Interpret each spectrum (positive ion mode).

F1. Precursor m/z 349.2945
strong (>30%): 85.1017 [C6H13+] 89.0600 117.0912 [C6H13O2+]
medium (5-30%): 229.2169 [C14H29O2+ (loss of C5H12O3)] 103.0758 [C5H11O2+] 133.0866 83.0863 [C6H11+] 349.2987 [C19H41O5+ (precursor)] 331.2618 171.1744 [C11H23O+ (loss of C8H18O4)] 137.0952 291.2317 97.1021 [C7H13+] 167.1057
Annotation: Ion C19H41O5+, likely [M+H]+ of C19H40O5; structure open. Estimated probability 0.92. RT 632 s.
Structure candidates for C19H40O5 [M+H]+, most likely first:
  8% CCCCCCCCCCOCCOCCOCCOCC(C)O (in silico)
  3% CCCCCCCCCCOCC(C)OCCOCCOCCO (in silico)
  3% CCCCCCCCCCOCCOCCOCCOCCCO (in silico)
  86% other

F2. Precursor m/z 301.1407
strong (>30%): 301.1417 [C16H22NaO4+ (precursor)]
medium (5-30%): 109.1014 [C8H13+ (loss of C8H9NaO4)] 283.2043 95.0860 [C7H11+] 81.0707 [C6H9+] 173.1323 [C13H17+ (loss of C3H5NaO4)] 123.1170 [C9H15+ (loss of C7H7NaO4)] 255.2116 241.1223 [C16H17O2+ (loss of H5NaO2)] 133.1022 [C10H13+ (loss of C6H9NaO4)] 88.0669 89.0604
weak (<5%): 89.0878 76.0404
Annotation: Best ion formula, uncertain: C16H22NaO4+. Estimated probability 0.79. RT 632 s.

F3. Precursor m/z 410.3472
strong (>30%): 89.0603 85.1018 [C6H13+] 133.0860
medium (5-30%): 80.9485 177.1123 195.1228 [C8H19O5+] 393.3211 [C21H45O6+ (loss of NH3)] 216.9225 239.1491 [C10H23O6+ (loss of C11H25N)] 90.9772 99.1172 [C7H15+] 229.2171 117.0913 [C6H13O2+] 103.0759 [C5H11O2+]
Annotation: Tentatively 2-[2-[2-[2-(2-undecoxyethoxy)ethoxy]ethoxy]ethoxy]ethanol, CCCCCCCCCCCOCCOCCOCCOCCOCCO or a related isomer (C21H44O6, [M+NH4]+). Likely class: Organooxygen compounds. Estimated probability 0.62. RT 633 s.
Structure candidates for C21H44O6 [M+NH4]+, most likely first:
  62% 2-[2-[2-[2-(2-undecoxyethoxy)ethoxy]ethoxy]ethoxy]ethanol, CCCCCCCCCCCOCCOCCOCCOCCOCCO
  5% CC(C)CCCCCCCCOCCOCCOCCOCCOCCO
  33% other

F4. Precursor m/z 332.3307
strong (>30%): 332.3310 [C23H42N+ (precursor)] 91.0547 [C7H7+]
medium (5-30%): 240.2684 [C16H34N+ (loss of C7H8)]
Annotation: [M]+ of C23H42N: Benzyl-dimethyl-tetradecylammonium, CCCCCCCCCCCCCC[N+](C)(C)Cc1ccccc1, or an isomer much like it. Likely class: Benzene and substituted derivatives. Estimated probability 0.97. RT 636 s.
Structure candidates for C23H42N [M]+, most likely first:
  97% Benzyl-dimethyl-tetradecylammonium, CCCCCCCCCCCCCC[N+](C)(C)Cc1ccccc1
  3% other

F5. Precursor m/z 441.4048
strong (>30%): 142.1227 [C8H16NO+] 308.2947 89.0603 133.0860 423.3948 [C26H51N2O2+ (loss of H2O)] 141.1387 [C8H17N2+] 307.3106 159.1493 [C8H19N2O+]
medium (5-30%): 85.1018 [C6H13+] 325.3218 [C20H41N2O+ (loss of C6H12O2)] 177.1120 87.0447 [C4H7O2+] 121.0649 [C8H9O+]
weak (<5%): 131.0699 [C6H11O3+]
Annotation: Tentatively N-[2-(hexanoylamino)ethyl]-12-hydroxyoctadecanamide, CCCCCCC(O)CCCCCCCCCCC(=O)NCCNC(=O)CCCCC or a related isomer (C26H52N2O3, [M+H]+). Likely class: Fatty Acyls. Estimated probability 0.62. RT 638 s.
Structure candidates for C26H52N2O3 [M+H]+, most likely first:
  62% N-[2-(hexanoylamino)ethyl]-12-hydroxyoctadecanamide, CCCCCCC(O)CCCCCCCCCCC(=O)NCCNC(=O)CCCCC
  38% other

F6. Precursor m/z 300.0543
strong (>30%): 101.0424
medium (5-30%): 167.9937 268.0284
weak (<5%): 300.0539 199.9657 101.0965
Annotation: Precursor loses CH4O to 268.0284. Tentative formulas, best first: C12H14NO6S+ (score 0.33, explains 89%). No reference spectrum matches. RT 638 s.

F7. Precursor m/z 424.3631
strong (>30%): 89.0603 229.2162 [C14H29O2+ (loss of C8H21NO4)] 117.0913 [C6H13O2+] 133.0861 103.0758 [C5H11O2+] 171.1744 [C11H23O+] 239.1491 [C10H23O6+ (loss of C12H27N)] 407.3368 [C22H47O6+ (loss of NH3)] 85.1019 [C6H13+]
medium (5-30%): 113.1328 [C8H17+] 161.1175 [C8H17O3+] 365.1942 97.1018 [C7H13+] 101.0966 [C6H13O+]
Annotation: Likely Laureth-5, CCCCCCCCCCCCOCCOCCOCCOCCOCCO or a close isomer (C22H46O6, [M+NH4]+). Likely class: Organooxygen compounds. Estimated probability 0.79. RT 642 s.
Structure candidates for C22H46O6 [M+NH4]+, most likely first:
  25% Laureth-5, CCCCCCCCCCCCOCCOCCOCCOCCOCCO
  75% other

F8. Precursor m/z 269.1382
strong (>30%): 139.0026 157.0131 [C6H5O5+ (loss of C8H16)]
medium (5-30%): 213.1272 111.0080 [C5H3O3+ (loss of C9H18O2)] 227.1430 171.0807 [C12H11O+ (loss of C2H10O4)] 228.2319
weak (<5%): 95.0860 [C7H11+ (loss of C7H10O5)] 81.0704 123.1169 109.1015 129.0184 121.1011 83.0861
Annotation: Best ion formula, uncertain: C14H21O5+. Estimated probability 0.66. RT 644 s.

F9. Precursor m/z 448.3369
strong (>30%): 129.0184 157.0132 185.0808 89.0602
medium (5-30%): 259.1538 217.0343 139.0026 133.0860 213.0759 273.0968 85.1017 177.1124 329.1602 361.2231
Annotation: Fragments with one fitting formula: 133.0860 C6H13O3+, 129.0184 C5H5O4+, 89.0602 C4H9O2+, 85.1017 C6H13+. Commonly read as 133.0860 (polyethylene glycol unit), 89.0602 (polyethylene glycol unit), though other structures fit. No confident formula. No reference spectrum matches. RT 644 s.

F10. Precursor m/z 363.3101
strong (>30%): 89.0603 90.9772 85.1018 [C6H13+] 117.0912 [C6H13O2+] 133.0860 195.1229 [C8H19O5+ (loss of C12H24)] 158.9643
medium (5-30%): 129.0182 229.2164 [C14H29O2+ (loss of C6H14O3)] 130.0218 131.0230 171.1745 [C11H23O+ (loss of C9H20O4)] 226.9516 151.0966 [C6H15O4+]
Annotation: Likely 3,6,9,12-Tetraoxatetracosan-1-ol, CCCCCCCCCCCCOCCOCCOCCOCCO or a close isomer (C20H42O5, [M+H]+). Likely class: Organooxygen compounds. Estimated probability 0.75. RT 646 s.
Structure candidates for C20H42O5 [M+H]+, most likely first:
  19% 3,6,9,12-Tetraoxatetracosan-1-ol, CCCCCCCCCCCCOCCOCCOCCOCCO
  14% 2-[2-[2-[2-(5-methylundecoxy)ethoxy]ethoxy]ethoxy]ethanol, CCCCCCC(C)CCCCOCCOCCOCCOCCO
  3% 2-[2-[2-[2-(2-methylundecoxy)ethoxy]ethoxy]ethoxy]ethanol, CCCCCCCCCC(C)COCCOCCOCCOCCO
  64% other

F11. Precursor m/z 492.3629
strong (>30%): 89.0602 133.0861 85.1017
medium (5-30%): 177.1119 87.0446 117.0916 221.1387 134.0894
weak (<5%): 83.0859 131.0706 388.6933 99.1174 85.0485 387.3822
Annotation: Fragments with one fitting formula: 133.0861 C6H13O3+, 117.0916 C6H13O2+, 89.0602 C4H9O2+, 87.0446 C4H7O2+, 85.1017 C6H13+. Commonly read as 133.0861 (polyethylene glycol unit), 89.0602 (polyethylene glycol unit), though other structures fit. No confident formula. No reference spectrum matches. RT 648 s.

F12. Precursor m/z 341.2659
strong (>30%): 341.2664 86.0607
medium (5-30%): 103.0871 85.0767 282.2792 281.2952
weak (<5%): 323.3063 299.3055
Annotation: Composition C18H38NaO4+; not identified further. Another ion of the same compound would help confirm this. RT 649 s.

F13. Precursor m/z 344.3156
strong (>30%): 106.0867 [C4H12NO2+] 88.0763 [C4H10NO+]
medium (5-30%): 283.2631 [C18H35O2+ (loss of C2H7NO)] 344.3153 [C20H42NO3+ (precursor)]
weak (<5%): 89.0602 326.3045 133.0863
Annotation: Likely N,N-bis(2-hydroxyethyl)hexadecanamide, CCCCCCCCCCCCCCCC(=O)N(CCO)CCO or a close isomer (C20H41NO3, [M+H]+). Likely class: Fatty Acyls. Estimated probability 0.78. RT 650 s.
Structure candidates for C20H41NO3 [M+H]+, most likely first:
  78% N,N-bis(2-hydroxyethyl)hexadecanamide, CCCCCCCCCCCCCCCC(=O)N(CCO)CCO
  22% other

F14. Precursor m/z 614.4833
strong (>30%): 89.0603 [C4H9O2+] 85.1018 [C6H13+] 133.0860 [C6H13O3+] 229.2162 [C14H29O2+]
medium (5-30%): 117.0915 [C6H13O2+] 177.1120 [C8H17O4+] 103.0760 [C5H11O2+] 147.1021 [C7H15O3+] 87.0448 [C4H7O2+] 171.1745 [C11H23O+] 195.1229 [C8H19O5+] 101.0602 [C5H9O2+] 199.2062 [C13H27O+] 341.2183 [C15H33O8+]
Annotation: Ion C31H68NO10+, likely [M+NH4]+ of C31H64O10; structure open. Likely class: Organooxygen compounds. Estimated probability 0.95. RT 651 s.
Structure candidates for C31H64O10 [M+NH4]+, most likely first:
  18% CCCCCCCCCCOCCOCCOCCOCCOCCOCCOCCOCCOCCOC(C)C
  82% other

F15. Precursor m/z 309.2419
strong (>30%): 277.2162 [C18H29O2+ (loss of CH4O)] 151.1118 [C10H15O+ (loss of C9H18O2)] 93.0704 [C7H9+]
medium (5-30%): 107.0859 [C8H11+] 95.0496 [C6H7O+] 81.0705 [C6H9+] 79.0548 [C6H7+] 95.0860 [C7H11+] 105.0703 [C8H9+] 161.1325 [C12H17+ (loss of C7H16O3)] 125.0963 [C8H13O+ (loss of C11H20O2)] 133.1013 [C10H13+ (loss of C9H20O3)] 135.1170 [C10H15+ (loss of C9H18O3)] 147.1168 [C11H15+ (loss of C8H18O3)]
Annotation: Likely the lipid FA 18:3;O methyl ester (C19H32O3, [M+H]+). Estimated probability 0.75. RT 654 s.

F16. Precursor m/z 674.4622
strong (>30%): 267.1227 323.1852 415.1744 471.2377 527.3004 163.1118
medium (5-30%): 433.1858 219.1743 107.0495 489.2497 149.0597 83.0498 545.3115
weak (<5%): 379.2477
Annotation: Likely CC(C)(C)c1cc(CCC(=O)OCC(CO)(CO)COC(=O)CCc2cc(C(C)(C)C)c(O)c(C(C)(C)C)c2)cc(C(C)(C)C)c1O (C39H60O8, [M+NH4]+). RT 658 s.

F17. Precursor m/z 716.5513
strong (>30%): 85.1018 [C6H13+] 89.0602 [C4H9O2+] 133.0861 [C6H13O3+] 257.2473 [C16H33O2+]
medium (5-30%): 117.0914 [C6H13O2+] 177.1123 [C8H17O4+] 199.2063 [C13H27O+] 87.0446 [C4H7O2+] 99.1175 [C7H15+] 327.2001
weak (<5%): 141.1635 [C10H21+] 716.5500 [C36H78NO12+ (precursor)] 159.1377 189.1120
Annotation: Ion C36H78NO12+, likely [M+NH4]+ of C36H74O12; structure open. Estimated probability 0.78. RT 664 s.
Structure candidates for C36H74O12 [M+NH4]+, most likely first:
  18% CCCCCCCCCCOCC(C)OCC(C)OCC(C)OCC(C)OCCOCCOCCOCCOCCOCCOCCO (in silico)
  82% other

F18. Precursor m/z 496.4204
strong (>30%): 85.1018 [C6H13+] 117.0913 [C6H13O2+]
medium (5-30%): 89.0602 257.2477 [C16H33O2+] 229.2162 [C14H29O2+] 147.1014 [C7H15O3+] 199.2057 [C13H27O+] 171.1743 [C11H23O+] 101.0967 [C6H13O+] 205.1433 [C10H21O4+] 99.1174 [C7H15+] 103.0757 [C5H11O2+] 479.3933 83.0862 [C6H11+]
Annotation: Best ion formula, uncertain: C26H58NO7+. The call may need more than this one scan. Estimated probability 0.76. RT 667 s.
Structure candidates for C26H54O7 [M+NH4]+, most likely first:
  10% CCCCCCCCOCC(C)OCC(C)OCC(C)OCC(C)OCC(C)OCC(C)O (in silico)
  5% CCCCCCCCOC(C)COC(C)COC(C)COC(C)COC(C)COC(C)CO
  85% other

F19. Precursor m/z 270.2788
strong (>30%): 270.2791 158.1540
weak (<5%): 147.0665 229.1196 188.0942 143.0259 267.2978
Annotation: Fragments with one fitting formula: 158.1540 C9H20NO+. Tentative formulas, best first: C17H36NO+ (score 0.62, explains 46%). The first would be C17H35NO as [M+H]+. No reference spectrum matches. RT 668 s.

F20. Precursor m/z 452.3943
strong (>30%): 89.0603 133.0860 239.1489 [C10H23O6+] 85.1018 [C6H13+]
medium (5-30%): 117.0913 [C6H13O2+] 257.2473 177.1122 103.0759 [C5H11O2+] 151.0966 [C6H15O4+] 435.3692 [C24H51O6+ (loss of NH3)] 199.2057 [C13H27O+] 195.1228 [C8H19O5+]
weak (<5%): 99.1173 161.1172
Annotation: Tentatively CCCCCCCCCCCCCCOCCOCCOCCOCCOCCO or a related isomer (C24H50O6, [M+NH4]+). Likely class: Organooxygen compounds. Estimated probability 0.69. RT 670 s.
Structure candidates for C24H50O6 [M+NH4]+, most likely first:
  69% CCCCCCCCCCCCCCOCCOCCOCCOCCOCCO
  31% other

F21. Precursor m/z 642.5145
strong (>30%): 85.1018 [C6H13+]
medium (5-30%): 89.0602 [C4H9O2+] 257.2474 [C16H33O2+] 117.0916 [C6H13O2+] 133.0860 [C6H13O3+] 199.2067 [C13H27O+] 83.0862 [C6H11+] 103.0760 [C5H11O2+] 101.0964 [C6H13O+] 99.1171 [C7H15+] 297.2852 87.0447 [C4H7O2+]
weak (<5%): 126.1130 328.0485
Annotation: Ion C33H72NO10+, likely [M+NH4]+ of C33H68O10; structure open. Likely class: Organooxygen compounds. Estimated probability 0.77. RT 674 s.
Structure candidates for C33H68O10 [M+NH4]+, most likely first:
  19% CCCCCCCCCCOCC(C)OCC(C)OCC(C)OCC(C)OCC(C)OCCOCCOCCOCCO (in silico)
  81% other

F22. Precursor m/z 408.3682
strong (>30%): 89.0603 85.1018 [C6H13+] 195.1228 [C8H19O5+] 133.0861
medium (5-30%): 391.3422 [C22H47O5+ (loss of NH3)] 117.0914 [C6H13O2+] 257.2472 177.1121 107.0706 [C4H11O3+] 151.0966 [C6H15O4+]
weak (<5%): 199.2066 [C13H27O+] 250.1783 99.1174 [C7H15+] 81.0192
Annotation: Tentatively 2-[2-[2-(2-tetradecoxyethoxy)ethoxy]ethoxy]ethanol, CCCCCCCCCCCCCCOCCOCCOCCOCCO or a related isomer (C22H46O5, [M+NH4]+). Estimated probability 0.51. RT 675 s.
Structure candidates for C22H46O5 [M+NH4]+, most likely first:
  25% CCCCCCCCCCOCC(C)OCC(C)OCC(C)OCC(C)O
  14% 2-[2-[2-(2-tetradecoxyethoxy)ethoxy]ethoxy]ethanol, CCCCCCCCCCCCCCOCCOCCOCCOCCO
  10% 1-[2-[2-[2-(2-butoxyethoxy)ethoxy]ethoxy]ethoxy]decane, CCCCCCCCCCOCCOCCOCCOCCOCCCC
  51% other

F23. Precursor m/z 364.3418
strong (>30%): 89.0603 151.0966 [C6H15O4+]
medium (5-30%): 133.0860 347.3155 85.1018 [C6H13+] 107.0707 [C4H11O3+]
weak (<5%): 97.1014
Annotation: Tentatively 2-[2-(2-tetradecoxyethoxy)ethoxy]ethanol, CCCCCCCCCCCCCCOCCOCCOCCO or a related isomer (C20H42O4, [M+NH4]+). Likely class: Organooxygen compounds. Estimated probability 0.61. RT 677 s.
Structure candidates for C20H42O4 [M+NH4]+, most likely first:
  61% 2-[2-(2-tetradecoxyethoxy)ethoxy]ethanol, CCCCCCCCCCCCCCOCCOCCOCCO
  39% other

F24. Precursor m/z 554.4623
strong (>30%): 85.1018 [C6H13+] 117.0912 [C6H13O2+] 257.2477 [C16H33O2+]
medium (5-30%): 89.0603 355.0698 199.2055 [C13H27O+] 229.2157 223.0631 147.1015 [C7H15O3+] 299.0617 91.0577 99.1172 [C7H15+] 83.0861 [C6H11+] 101.0965 [C6H13O+]
Annotation: Ion C29H64NO8+, likely [M+NH4]+ of C29H60O8; structure open. Likely class: Organooxygen compounds. Estimated probability 0.90. RT 677 s.
Structure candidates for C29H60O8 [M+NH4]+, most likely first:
  22% CCCCCCCCCCOCC(C)OCC(C)OCC(C)OCC(C)OCC(C)OCCOCCO (in silico)
  78% other

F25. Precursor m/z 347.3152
strong (>30%): 89.0603 151.0965 [C6H15O4+ (loss of C14H28)]
medium (5-30%): 133.0861 85.1019 [C6H13+] 97.1018 [C7H13+] 107.0867 [C8H11+] 107.0710 [C4H11O3+] 189.0750
weak (<5%): 161.8402
Annotation: Likely 2-[2-(2-tetradecoxyethoxy)ethoxy]ethanol, CCCCCCCCCCCCCCOCCOCCOCCO or a close isomer (C20H42O4, [M+H]+). Estimated probability 0.72. RT 677 s.
Structure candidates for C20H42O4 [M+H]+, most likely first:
  72% 2-[2-(2-tetradecoxyethoxy)ethoxy]ethanol, CCCCCCCCCCCCCCOCCOCCOCCO
  28% other

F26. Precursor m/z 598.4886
strong (>30%): 85.1018 [C6H13+] 257.2475 [C16H33O2+]
medium (5-30%): 89.0604 117.0912 [C6H13O2+] 133.0861 103.0755 [C5H11O2+] 199.2066 [C13H27O+] 141.1642 [C10H21+] 99.1170 [C7H15+]
weak (<5%): 191.1280 [C9H19O4+] 101.0969 [C6H13O+] 448.5413 79.9284 469.1530
Annotation: Ion C31H68NO9+, likely [M+NH4]+ of C31H64O9; structure open. Likely class: Organooxygen compounds. Estimated probability 0.89. RT 678 s.
Structure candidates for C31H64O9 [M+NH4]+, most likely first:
  22% CCCCCCCCCCOCC(C)OCC(C)OCC(C)OCC(C)OCC(C)OCCOCCOCCO (in silico)
  78% other

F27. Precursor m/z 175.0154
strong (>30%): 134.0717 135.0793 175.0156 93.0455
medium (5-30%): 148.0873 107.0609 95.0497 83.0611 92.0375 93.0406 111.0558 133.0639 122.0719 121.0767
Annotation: Best ion formula, uncertain: C6H8O4P+. Much of the strong signal is not assigned to this ion. RT 688 s.

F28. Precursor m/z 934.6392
strong (>30%): 415.1748 527.3005 [C31H43O7+] 471.2374 219.1743 [C15H23O+] 163.1117 [C11H15O+]
medium (5-30%): 107.0490 [C7H7O+] 619.2903 563.2288 149.0599 [C9H9O2+] 581.2395 [C32H37O10+] 259.1701 [C17H23O2+] 675.3499 83.0499 [C5H7O+] 731.4126
Annotation: Best ion formula, uncertain: C56H88NO10+. Estimated probability 0.88. RT 704 s.

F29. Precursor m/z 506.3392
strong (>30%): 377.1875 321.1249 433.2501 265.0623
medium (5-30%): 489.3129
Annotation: Best ion formula, uncertain: C29H49NO4P+. RT 709 s.

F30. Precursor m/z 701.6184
strong (>30%): 384.3261 [C26H42NO+] 401.3526 105.0703 [C8H9+] 665.5975 131.0856 [C10H11+] 117.0702 [C9H9+]
medium (5-30%): 355.2993 145.1009 [C11H13+] 367.2985 143.0850 [C11H11+] 159.1168 [C12H15+]
weak (<5%): 201.1643 [C15H21+] 187.1485 [C14H19+] 95.0861 [C7H11+]
Annotation: Tentatively CCCCCCC(O)CCCCCCCCCCC(=O)NCc1cccc(CNC(=O)CCCCCCCCCCC(O)CCCCCC)c1 or a related isomer (C44H80N2O4, [M+H]+). Estimated probability 0.53. RT 718 s.
Structure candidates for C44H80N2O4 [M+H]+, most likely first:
  53% CCCCCCC(O)CCCCCCCCCCC(=O)NCc1cccc(CNC(=O)CCCCCCCCCCC(O)CCCCCC)c1
  47% other

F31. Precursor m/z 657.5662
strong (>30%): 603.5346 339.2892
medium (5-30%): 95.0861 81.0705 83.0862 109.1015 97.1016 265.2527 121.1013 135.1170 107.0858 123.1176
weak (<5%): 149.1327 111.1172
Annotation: Composition C39H77O7+; not identified further. RT 747 s.

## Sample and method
Source given for the study: environmental samples
Instrument: Q Exactive
Preparation in this study: XAD resin in situ extraction of marine sediment; methanol elution; LC-MS/MS on Q Exactive.
Sample metadata: extract: XAD resin in situ extraction; material: marine sediment
Title: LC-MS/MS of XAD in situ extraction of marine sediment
